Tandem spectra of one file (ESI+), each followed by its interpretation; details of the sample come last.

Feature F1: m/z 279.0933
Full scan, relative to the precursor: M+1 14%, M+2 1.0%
strong [> 15 %]: m/z 201.046 [C12H10OP+ (C6H6 lost)],202.049,279.092 [C18H16OP+ precursor]
weak [≤ 15 %]: m/z 118.066,125.017,128.063,150.077,171.036,173.052,183.040
Call: Tentatively Triphenylphosphine oxide, O=P(c1ccccc1)(c1ccccc1)c1ccccc1 (C18H15OP, [M+H]+). This scan alone may not settle the call. (p = 0.54). It comes off at 6.9 min. Collision energy 15.
Structure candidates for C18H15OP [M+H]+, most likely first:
  54% Triphenylphosphine oxide, O=P(c1ccccc1)(c1ccccc1)c1ccccc1
  46% other

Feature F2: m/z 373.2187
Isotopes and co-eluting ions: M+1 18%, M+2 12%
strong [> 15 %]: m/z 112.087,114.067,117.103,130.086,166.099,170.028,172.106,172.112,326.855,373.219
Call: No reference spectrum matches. No confident formula. By mass alone: 172.112 C12H14N+, 117.103 C5H13N2O+, 114.067 C4H8N3O+, 112.087 C5H10N3+. It comes off at 7.0 min. Collision energy 15.

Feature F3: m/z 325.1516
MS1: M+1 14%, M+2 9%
strong [> 15 %]: m/z 182.058 [C7H13KNO2+ (C7H13NO2 lost)]
weak [≤ 15 %]: m/z 138.069,144.104,183.062,184.057
Call: Best ion formula, uncertain: C14H26KN2O4+. This ion alone may not settle the call. (p = 0.78). It comes off at 7.2 min. Collision energy 15.

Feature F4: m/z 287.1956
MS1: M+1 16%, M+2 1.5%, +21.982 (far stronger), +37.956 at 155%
strong [> 15 %]: m/z 144.102 [C7H14NO2+ (C7H13NO2 lost)]
weak [≤ 15 %]: m/z 102.055,145.106
Call: Best ion formula, uncertain: C14H27N2O4+. (p = 0.81). It comes off at 7.2 min. Collision energy 15.

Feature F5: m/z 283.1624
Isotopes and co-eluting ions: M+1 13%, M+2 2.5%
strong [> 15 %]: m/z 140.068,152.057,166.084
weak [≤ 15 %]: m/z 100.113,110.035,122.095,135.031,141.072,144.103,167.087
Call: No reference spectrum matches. Ranked ion formulas (unconfirmed): C12H24N2NaO4+ (58% of fragment height). It comes off at 7.3 min. Collision energy 15.

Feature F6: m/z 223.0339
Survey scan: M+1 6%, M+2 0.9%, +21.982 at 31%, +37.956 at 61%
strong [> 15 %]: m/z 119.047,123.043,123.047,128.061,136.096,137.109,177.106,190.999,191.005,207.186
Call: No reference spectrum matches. No confident formula. It comes off at 7.5 min. Collision energy 15.

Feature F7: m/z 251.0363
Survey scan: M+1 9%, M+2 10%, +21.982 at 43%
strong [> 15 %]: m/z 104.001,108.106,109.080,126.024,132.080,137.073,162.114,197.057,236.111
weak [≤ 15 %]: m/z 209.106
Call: Best ion formula, uncertain: C4H15N2O6S2+. This ion alone may not settle the call. Some main peaks are unassigned, so the spectrum may be mixed. It comes off at 7.9 min. Collision energy 15.

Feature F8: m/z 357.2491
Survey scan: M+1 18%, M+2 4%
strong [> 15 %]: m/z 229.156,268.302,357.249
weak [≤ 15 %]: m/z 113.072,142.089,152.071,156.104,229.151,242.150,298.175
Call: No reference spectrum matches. No confident formula. By mass alone: 152.071 C8H10NO2+, 113.072 C5H9N2O+. It comes off at 7.9 min. Collision energy 15.

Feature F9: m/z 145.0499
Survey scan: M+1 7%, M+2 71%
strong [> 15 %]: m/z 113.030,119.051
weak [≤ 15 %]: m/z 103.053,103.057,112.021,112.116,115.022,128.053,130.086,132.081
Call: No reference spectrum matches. No confident formula. It comes off at 8.2 min. Collision energy 15.

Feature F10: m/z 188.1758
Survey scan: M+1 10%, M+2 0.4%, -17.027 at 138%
strong [> 15 %]: m/z 100.075 [C5H10NO+ (C4H12N2 lost)]
weak [≤ 15 %]: m/z 112.075,112.090,118.064,128.104,143.118 [C7H15N2O+ (C2H7N lost)],145.975,149.990,151.026,164.048
Call: Ion C9H22N3O+, likely [M+H]+ of C9H21N3O; structure open. This scan alone may not settle the call. (p = 0.84). It comes off at 8.2 min. Collision energy 15.

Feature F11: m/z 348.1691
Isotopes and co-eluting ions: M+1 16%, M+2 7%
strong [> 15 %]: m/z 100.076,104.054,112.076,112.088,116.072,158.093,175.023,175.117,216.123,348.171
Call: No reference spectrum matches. No confident formula. By mass alone: 158.093 C6H12N3O2+, 116.072 C5H10NO2+, 112.076 C6H10NO+, 100.076 C5H10NO+. It comes off at 8.7 min. Collision energy 15.

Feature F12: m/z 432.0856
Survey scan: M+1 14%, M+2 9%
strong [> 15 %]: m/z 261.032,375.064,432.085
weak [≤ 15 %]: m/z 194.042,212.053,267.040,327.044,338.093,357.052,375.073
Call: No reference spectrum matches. No confident formula. It comes off at 8.9 min. Collision energy 15.

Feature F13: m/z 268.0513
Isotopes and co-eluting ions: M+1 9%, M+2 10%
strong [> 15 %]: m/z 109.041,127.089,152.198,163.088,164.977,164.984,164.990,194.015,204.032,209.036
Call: Best ion formula, uncertain: C9H15KN3O2S+. This ion alone may not settle the call. It comes off at 8.9 min. Collision energy 15.

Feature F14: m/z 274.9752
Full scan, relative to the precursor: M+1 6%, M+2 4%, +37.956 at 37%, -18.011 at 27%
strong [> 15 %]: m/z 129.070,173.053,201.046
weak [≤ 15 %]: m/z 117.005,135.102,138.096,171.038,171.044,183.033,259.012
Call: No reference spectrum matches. No confident formula. It comes off at 9.4 min. Collision energy 15.

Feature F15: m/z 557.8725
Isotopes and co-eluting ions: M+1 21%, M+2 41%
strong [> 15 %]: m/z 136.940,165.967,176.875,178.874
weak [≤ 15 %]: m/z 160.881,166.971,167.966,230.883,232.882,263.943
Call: Reads as inorganic or metal-containing ion. (p = 0.80). It comes off at 9.7 min. Collision energy 15.

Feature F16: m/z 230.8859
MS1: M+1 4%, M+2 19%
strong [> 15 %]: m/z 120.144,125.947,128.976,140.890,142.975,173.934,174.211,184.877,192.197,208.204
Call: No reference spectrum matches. No confident formula. It comes off at 9.7 min. Collision energy 15.

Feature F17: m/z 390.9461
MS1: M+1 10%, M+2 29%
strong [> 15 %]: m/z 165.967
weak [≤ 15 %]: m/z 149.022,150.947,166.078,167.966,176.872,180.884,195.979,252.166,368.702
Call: Reads as inorganic or metal-containing ion. (p = 0.80). It comes off at 9.7 min. Collision energy 15.

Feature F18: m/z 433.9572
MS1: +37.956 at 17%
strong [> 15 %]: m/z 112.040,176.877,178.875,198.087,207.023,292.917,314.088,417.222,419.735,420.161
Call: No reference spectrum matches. No confident formula. By mass alone: 112.040 C5H6NO2+. It comes off at 9.9 min. Collision energy 15.

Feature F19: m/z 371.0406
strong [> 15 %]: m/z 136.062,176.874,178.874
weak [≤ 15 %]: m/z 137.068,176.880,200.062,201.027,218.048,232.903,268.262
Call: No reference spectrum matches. No confident formula. By mass alone: 136.062 C5H6N5+. The spectrum may be mixed. It comes off at 10.1 min. Collision energy 15.

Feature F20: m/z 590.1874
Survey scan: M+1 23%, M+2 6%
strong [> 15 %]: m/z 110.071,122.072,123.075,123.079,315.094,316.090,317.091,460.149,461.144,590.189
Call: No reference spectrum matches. No confident formula. By mass alone: 110.071 C5H8N3+. It comes off at 10.4 min. Collision energy 15.

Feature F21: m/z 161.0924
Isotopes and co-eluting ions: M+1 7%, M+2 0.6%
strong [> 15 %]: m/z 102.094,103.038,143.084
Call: Best ion formula, uncertain: C6H13N2O3+. This scan alone may not settle the call. It comes off at 10.5 min. Collision energy 15.

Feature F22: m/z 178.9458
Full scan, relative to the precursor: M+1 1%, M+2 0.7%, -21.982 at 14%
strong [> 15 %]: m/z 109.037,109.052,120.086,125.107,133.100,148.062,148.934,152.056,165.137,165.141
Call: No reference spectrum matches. No confident formula. It comes off at 11.1 min. Collision energy 15.

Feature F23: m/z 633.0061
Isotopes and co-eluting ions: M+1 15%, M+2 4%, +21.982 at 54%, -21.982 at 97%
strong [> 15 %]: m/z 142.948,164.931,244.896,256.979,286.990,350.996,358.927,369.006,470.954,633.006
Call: Reads as inorganic or metal-containing ion. (p = 0.80). It comes off at 11.2 min. Collision energy 15.

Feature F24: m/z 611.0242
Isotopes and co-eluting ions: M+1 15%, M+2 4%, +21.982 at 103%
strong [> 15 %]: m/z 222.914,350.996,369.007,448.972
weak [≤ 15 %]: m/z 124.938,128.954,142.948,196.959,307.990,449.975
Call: Reads as inorganic or metal-containing ion. (p = 0.80). It comes off at 11.2 min. Collision energy 15.

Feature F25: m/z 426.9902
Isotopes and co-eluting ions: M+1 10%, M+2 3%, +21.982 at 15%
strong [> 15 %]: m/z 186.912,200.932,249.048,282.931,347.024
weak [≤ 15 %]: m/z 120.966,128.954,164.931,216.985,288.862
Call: The ion is C9H14N2NaO12P2+. Some main peaks are unassigned, so the spectrum may be mixed. It comes off at 11.3 min. Collision energy 15.

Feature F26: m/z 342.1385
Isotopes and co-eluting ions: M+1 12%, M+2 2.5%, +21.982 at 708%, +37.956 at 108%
strong [> 15 %]: m/z 109.029 [C6H5O2+],126.056 [C6H8NO2+],127.039 [C6H7O3+],144.066 [C6H10NO3+ (C6H14O7 lost)],162.076 [C6H12NO4+ (C6H12O6 lost)],174.077 [C7H12NO4+ (C5H12O6 lost)],186.076 [C8H12NO4+ (C4H12O6 lost)],240.087 [C11H14NO5+ (CH10O5 lost)],288.107,306.118
Call: Ion C12H24NO10+, likely [M+H]+ of C12H23NO10; structure open. (p = 0.96). It comes off at 11.8 min. Collision energy 15.
Structure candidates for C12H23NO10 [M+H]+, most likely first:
  10% O=C(CNC1C(O)OC(CO)C(O)C1O)C(O)C(O)C(O)CO
  6% O=CC(NCC(=O)C(O)C(O)C(O)CO)C(O)C(O)C(O)CO (in silico)
  84% other

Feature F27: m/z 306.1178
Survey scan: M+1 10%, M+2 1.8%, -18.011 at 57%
strong [> 15 %]: m/z 110.061 [C6H8NO+ (C6H12O7 lost)],112.039 [C5H6NO2+ (C7H14O6 lost)],122.060 [C7H8NO+ (C5H12O7 lost)],126.054 [C6H8NO2+ (C6H12O6 lost)],130.050 [C5H8NO3+ (C7H12O5 lost)],138.056 [C7H8NO2+ (C5H12O6 lost)],208.060 [C10H10NO4+ (C2H10O4 lost)],228.087 [C10H14NO5+ (C2H6O3 lost)],240.086,288.107
Call: The ion is C12H20NO8+. (p = 0.92). It comes off at 11.9 min. Collision energy 15.
Structure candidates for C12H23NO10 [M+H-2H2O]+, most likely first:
  11% O=C(CNC1C(O)OC(CO)C(O)C1O)C(O)C(O)C(O)CO
  89% other

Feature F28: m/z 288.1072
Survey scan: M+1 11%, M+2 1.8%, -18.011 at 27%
strong [> 15 %]: m/z 108.045 [C6H6NO+ (C6H12O6 lost)],122.062,126.056 [C6H8NO2+ (C6H10O5 lost)],156.067 [C7H10NO3+ (C5H8O4 lost)],240.084
weak [≤ 15 %]: m/z 111.045 [C6H7O2+ (C6H11NO5 lost)],134.061 [C8H8NO+ (C4H10O6 lost)],136.040 [C7H6NO2+ (C5H12O5 lost)],162.054,270.100
Call: Best ion formula, uncertain: C12H18NO7+. (p = 0.87). It comes off at 11.9 min. Collision energy 15.

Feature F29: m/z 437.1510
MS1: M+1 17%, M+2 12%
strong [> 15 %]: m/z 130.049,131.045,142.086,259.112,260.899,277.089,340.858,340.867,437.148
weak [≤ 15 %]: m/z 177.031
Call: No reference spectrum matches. No confident formula. It comes off at 12.0 min. Collision energy 15.

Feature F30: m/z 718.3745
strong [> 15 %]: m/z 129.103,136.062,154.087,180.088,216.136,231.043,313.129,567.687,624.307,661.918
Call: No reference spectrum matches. No confident formula. By mass alone: 154.087 C8H12NO2+, 129.103 C6H13N2O+. The spectrum may be mixed. It comes off at 12.2 min. Collision energy 15.

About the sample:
MS platform: Waters SYNAPT G2-S
